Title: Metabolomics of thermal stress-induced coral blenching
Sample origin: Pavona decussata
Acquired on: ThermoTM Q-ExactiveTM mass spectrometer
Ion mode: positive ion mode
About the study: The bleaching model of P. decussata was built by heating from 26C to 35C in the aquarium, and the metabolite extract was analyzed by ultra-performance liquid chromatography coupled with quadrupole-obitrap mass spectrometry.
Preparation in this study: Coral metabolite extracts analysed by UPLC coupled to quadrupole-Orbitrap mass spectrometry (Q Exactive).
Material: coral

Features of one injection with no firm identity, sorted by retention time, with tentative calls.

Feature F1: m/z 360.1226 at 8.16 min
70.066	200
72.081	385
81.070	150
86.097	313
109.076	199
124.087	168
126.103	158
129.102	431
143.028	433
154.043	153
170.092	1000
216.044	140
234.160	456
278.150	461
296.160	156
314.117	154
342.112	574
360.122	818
Mass differences fit H2O to 342.112. Likely formula C14H21N3O6S ([M+H]+, ion C14H22N3O6S+).

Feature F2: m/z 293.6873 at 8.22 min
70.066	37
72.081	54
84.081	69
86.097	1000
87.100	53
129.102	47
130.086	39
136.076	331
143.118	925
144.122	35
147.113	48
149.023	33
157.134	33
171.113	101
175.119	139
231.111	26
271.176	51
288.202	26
Fragments with one fitting formula: 86.097 C5H12N+, 84.081 C5H10N+, 72.081 C4H10N+. Possible markers: 86.097 (leucine or isoleucine immonium).

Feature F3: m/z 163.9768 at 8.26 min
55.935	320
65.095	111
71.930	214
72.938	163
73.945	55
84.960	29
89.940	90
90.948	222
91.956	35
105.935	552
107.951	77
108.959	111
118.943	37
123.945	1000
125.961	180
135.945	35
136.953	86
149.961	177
Likely inorganic or metal-containing ion.

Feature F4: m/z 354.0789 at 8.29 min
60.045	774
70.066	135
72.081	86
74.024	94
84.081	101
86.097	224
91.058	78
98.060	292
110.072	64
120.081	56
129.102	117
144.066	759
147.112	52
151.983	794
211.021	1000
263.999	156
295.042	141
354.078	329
Fragments with one fitting formula: 144.066 C6H10NO3+, 129.102 C6H13N2O+, 98.060 C5H8NO+, 86.097 C5H12N+, 84.081 C5H10N+, 74.024 C2H4NO2+, 70.066 C4H8N+, 60.045 C2H6NO+. Possible markers: 86.097 (leucine or isoleucine immonium). Ranked ion formulas (unconfirmed): C11H20N3O6S2+ (95% of fragment height).

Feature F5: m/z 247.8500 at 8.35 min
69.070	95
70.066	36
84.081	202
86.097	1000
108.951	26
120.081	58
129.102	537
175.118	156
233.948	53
Unassigned.

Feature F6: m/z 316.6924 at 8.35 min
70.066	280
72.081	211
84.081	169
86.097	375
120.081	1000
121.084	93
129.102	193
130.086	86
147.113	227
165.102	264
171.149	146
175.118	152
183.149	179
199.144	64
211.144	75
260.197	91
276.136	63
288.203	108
Fragments with one fitting formula: 86.097 C5H12N+, 84.081 C5H10N+, 72.081 C4H10N+, 70.066 C4H8N+. Possible markers: 86.097 (leucine or isoleucine immonium), 84.081 (lysine or pipecolate immonium), 70.066 (proline immonium).

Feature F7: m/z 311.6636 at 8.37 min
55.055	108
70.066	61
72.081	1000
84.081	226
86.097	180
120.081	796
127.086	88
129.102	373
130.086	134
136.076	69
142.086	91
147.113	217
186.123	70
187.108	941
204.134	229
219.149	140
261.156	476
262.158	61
Fragments with one fitting formula: 86.097 C5H12N+, 84.081 C5H10N+, 72.081 C4H10N+, 70.066 C4H8N+, 55.055 C4H7+. Possible markers: 86.097 (leucine or isoleucine immonium), 84.081 (lysine or pipecolate immonium).

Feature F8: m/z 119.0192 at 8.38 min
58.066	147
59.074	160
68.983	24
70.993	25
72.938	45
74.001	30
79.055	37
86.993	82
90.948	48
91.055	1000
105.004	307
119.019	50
Probably not a sample metabolite as such: magnesium adduct ion, MgC2H7O4+.
